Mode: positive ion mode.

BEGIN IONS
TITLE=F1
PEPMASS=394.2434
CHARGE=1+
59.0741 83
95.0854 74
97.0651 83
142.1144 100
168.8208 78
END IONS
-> Best ion formula, uncertain: C18H36NO8+. Another ion of the same compound would help confirm this. Retention time: 1750 s. CE 30.

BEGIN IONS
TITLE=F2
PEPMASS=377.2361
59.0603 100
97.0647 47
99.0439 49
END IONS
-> Best ion formula, uncertain: C18H34NO7+. What was isolated is the M+1 isotope of that ion. The spectrum may be mixed. Retention time: 1750 s. CE 30.

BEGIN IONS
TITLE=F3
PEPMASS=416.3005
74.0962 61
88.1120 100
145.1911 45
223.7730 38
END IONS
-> Best ion formula, uncertain: C22H42NO6+. (p = 0.82) The spectrum may be mixed. Retention time: 1750 s. CE 30.
Peak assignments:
  74.0962: C4H12N+
  88.1120: C5H14N+

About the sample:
Instrument: Thermo Orbitrap ID-X Tribrid
Method: positive mode lipidomics, C18
Run type: pooled QC
Sample: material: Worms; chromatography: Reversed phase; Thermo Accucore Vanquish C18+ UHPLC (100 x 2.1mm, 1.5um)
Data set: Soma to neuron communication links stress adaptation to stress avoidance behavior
